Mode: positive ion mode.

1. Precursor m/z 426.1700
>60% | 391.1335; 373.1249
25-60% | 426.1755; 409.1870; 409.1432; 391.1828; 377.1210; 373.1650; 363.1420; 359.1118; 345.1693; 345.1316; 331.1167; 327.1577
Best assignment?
Losses from the precursor: NH3 to 409.1432, H2O + NH3 to 391.1335. Eluted at 290 s.

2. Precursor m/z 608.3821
>60% | 198.1268 [C14H16N+]; 91.0538 [C7H7+]
25-60% | 89.0595 [C4H9O2+]
5-25% | 181.1007 [C14H13+]; 133.0852 [C6H13O3+]; 106.0644
<5% | 467.2408; 451.1110; 303.7981; 169.0485; 118.9170
Which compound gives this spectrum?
Composition C26H58NO14+; not identified further. This scan alone may not settle the call. Confidence 0.95. Eluted at 277 s.

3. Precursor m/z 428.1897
>60% | 393.1545; 375.1418 [C20H23O7+ (loss of 2 H2O + NH3)]
25-60% | 411.1643 [C20H27O9+ (loss of NH3)]; 393.1044; 365.1205 [C18H21O8+ (loss of C2H9NO)]; 357.1324 [C20H21O6+ (loss of H9NO3)]; 347.1477 [C19H23O6+ (loss of CH7NO3)]; 347.1101 [C18H19O7+ (loss of C2H11NO2)]; 333.0946 [C17H17O7+ (loss of C3H13NO2)]; 329.1372 [C19H21O5+ (loss of CH9NO4)]; 287.1258 [C17H19O4+]; 269.1152 [C17H17O3+]; 117.0539 [C5H9O3+]
5-25% | 361.1271 [C19H21O7+ (loss of CH9NO2)]
Which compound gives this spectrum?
Ion C20H30NO9+, likely [M+NH4]+ of C20H26O9; structure open. Confidence 0.96. Eluted at 283 s.

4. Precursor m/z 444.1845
>60% | 131.0697 [C6H11O3+]; 117.0541 [C5H9O3+]; 103.0386 [C4H7O3+]
25-60% | 409.1448; 391.1356
5-25% | 427.1573 [C20H27O10+ (loss of NH3)]; 381.1535 [C19H25O8+ (loss of CH5NO2)]; 363.1428 [C19H23O7+ (loss of CH7NO3)]; 349.1265 [C18H21O7+ (loss of C2H9NO3)]; 345.1319 [C19H21O6+ (loss of CH9NO4)]; 331.1165 [C18H19O6+]; 165.0905 [C10H13O2+]; 89.0594 [C4H9O2+]; 87.0438 [C4H7O2+]
Best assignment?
Tentative composition C20H30NO10+. Confidence 0.82. Eluted at 295 s.
Structure candidates for C20H26O10 [M+NH4]+, most likely first: yadanziolide A, CC1=CC(=O)C(O)C2(C)C1CC1OC(=O)C(O)C3(O)C4(CO)OCC13C2C(O)C4O, p=0.18; other, p=0.82

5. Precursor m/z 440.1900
>60% | 198.1267 [C14H16N+]; 91.0538 [C7H7+]
25-60% | 405.1552; 387.1436 [C21H23O7+ (loss of 2 H2O + NH3)]
5-25% | 423.1618 [C21H27O9+ (loss of NH3)]; 405.1129; 387.1810; 377.1585 [C20H25O7+ (loss of CH5NO2)]; 359.1478 [C20H23O6+ (loss of CH7NO3)]; 359.1110 [C19H19O7+ (loss of C2H11NO2)]; 341.1361 [C20H21O5+ (loss of CH9NO4)]; 299.1259 [C18H19O4+]; 181.1005 [C14H13+]; 137.0591 [C8H9O2+]
What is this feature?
Tentative composition C21H30NO9+. Confidence 0.56. Eluted at 279 s.

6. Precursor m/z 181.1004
>60% | 181.1000 [C14H13+ precursor]; 166.0771 [C13H10+•]
25-60% | 165.0692 [C13H9+ (loss of CH4)]; 164.0700
5-25% | 179.0847; 163.0750; 153.0690 [C12H9+ (loss of C2H4)]; 141.0692 [C11H9+ (loss of C3H4)]; 139.0748; 135.0798; 121.1006; 121.0643; 107.0850; 93.0695 [C7H9+ (loss of C7H4)]
What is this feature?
Tentative composition C14H13+. Possibly formed in the source. Confidence 0.80. Eluted at 271 s.

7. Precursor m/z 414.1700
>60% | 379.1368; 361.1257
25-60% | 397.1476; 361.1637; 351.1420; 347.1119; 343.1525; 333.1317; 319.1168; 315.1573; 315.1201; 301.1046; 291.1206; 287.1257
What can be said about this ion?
Likely metal adduct ion. This scan alone may not settle the call. Confidence 0.62. Eluted at 273 s.

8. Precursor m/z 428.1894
>60% | 393.1560; 375.1400; 117.0542 [C5H9O3+]
25-60% | 411.1664; 393.1060; 375.1803; 365.1584 [C19H25O7+ (loss of CH5NO2)]; 347.1486 [C19H23O6+ (loss of CH7NO3)]; 333.1321 [C18H21O6+ (loss of C2H9NO3)]; 329.1364 [C19H21O5+ (loss of CH9NO4)]; 315.1213 [C18H19O5+]; 301.1408; 287.1258 [C17H19O4+]; 273.1110
Identity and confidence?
Ion C20H30NO9+, likely [M+NH4]+ of C20H26O9; structure open. Confidence 0.94. Eluted at 289 s.

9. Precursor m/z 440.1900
>60% | 405.1552; 198.1268 [C14H16N+]; 91.0539 [C7H7+]
25-60% | 440.1928 [C21H30NO9+ precursor]; 423.1727; 405.1132; 387.1417 [C21H23O7+ (loss of 2 H2O + NH3)]; 387.1035; 377.1592 [C20H25O7+ (loss of CH5NO2)]; 359.1494; 341.1363 [C20H21O5+ (loss of CH9NO4)]; 271.0952; 137.0592 [C8H9O2+]
5-25% | 369.1316 [C21H21O6+ (loss of H9NO3)]
Best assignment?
Tentative composition C21H30NO9+. Confidence 0.57. Eluted at 270 s.

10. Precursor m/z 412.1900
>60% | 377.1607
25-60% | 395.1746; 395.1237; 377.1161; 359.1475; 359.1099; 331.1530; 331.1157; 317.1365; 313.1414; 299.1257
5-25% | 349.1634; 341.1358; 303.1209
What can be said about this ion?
Unknown. Eluted at 290 s.

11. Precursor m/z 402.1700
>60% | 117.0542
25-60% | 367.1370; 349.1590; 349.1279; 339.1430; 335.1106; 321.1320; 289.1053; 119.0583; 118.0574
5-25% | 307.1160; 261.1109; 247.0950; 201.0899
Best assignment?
Likely calcium adduct ion: CaC13H34N2O7S+. This scan alone may not settle the call. Confidence 0.69. Eluted at 297 s.

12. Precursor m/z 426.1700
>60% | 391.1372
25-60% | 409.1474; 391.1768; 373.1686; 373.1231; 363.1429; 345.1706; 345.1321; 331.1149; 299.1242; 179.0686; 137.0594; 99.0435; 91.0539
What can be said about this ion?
Fragments with one fitting formula: 137.0594 C8H9O2+, 99.0435 C5H7O2+, 91.0539 C7H7+. Eluted at 269 s.

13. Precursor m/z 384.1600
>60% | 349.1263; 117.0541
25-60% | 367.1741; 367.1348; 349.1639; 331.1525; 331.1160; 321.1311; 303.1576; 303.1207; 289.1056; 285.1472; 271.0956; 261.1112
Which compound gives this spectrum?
Losses from the precursor: NH3 to 367.1348. Fragments with one fitting formula: 117.0541 C5H9O3+. Eluted at 281 s.

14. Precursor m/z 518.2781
>60% | 117.0541 [C5H9O3+]; 103.0386 [C4H7O3+]
5-25% | 161.0803 [C7H13O4+]; 133.0850 [C6H13O3+]; 103.0749 [C5H11O2+]; 89.0594 [C4H9O2+]; 87.0438 [C4H7O2+]
<5% | 147.0648 [C6H11O4+]; 131.0694
Identity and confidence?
[M+NH4]+ of C21H40O13; best candidate, uncertain: COC(=O)COCCOCCOCCOCCOCCOCCOCCOCCOCC(=O)O. Class: Carboxylic acids and derivatives. Confidence 0.67. Eluted at 294 s.
Structure candidates for C21H40O13 [M+NH4]+, most likely first: COC(=O)COCCOCCOCCOCCOCCOCCOCCOCCOCC(=O)O, p=0.67; other, p=0.33

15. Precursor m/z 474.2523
>60% | 117.0540 [C5H9O3+ (*CCOCC(=O)OC)]
25-60% | 103.0385 [C4H7O3+]
5-25% | 161.0801 [C7H13O4+ (*CCOCCOCC(=O)OC)]; 147.0645 [C6H11O4+]; 103.0748 [C5H11O2+]
<5% | 133.0852; 89.0593 [C4H9O2+]; 87.0437 [C4H7O2+]
What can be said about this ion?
[M+NH4]+ of C19H36O12, probably COC(=O)COCCOCCOCCOCCOCCOCCOCCOCC(=O)O. Class: Carboxylic acids and derivatives. Confidence 0.72. Eluted at 279 s.
Structure candidates for C19H36O12 [M+NH4]+, most likely first: COC(=O)COCCOCCOCCOCCOCCOCCOCCOCC(=O)O, p=0.72; other, p=0.28

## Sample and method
Source given for the study: environmental samples
Mass spectrometer: Q Exactive
Run details: extract: solid phase extraction (PPL), methanol; material: soil dissolved organic matter; method: C18 reverse phase, positive mode, Q Exactive
Study: Soil DOM
Keywords: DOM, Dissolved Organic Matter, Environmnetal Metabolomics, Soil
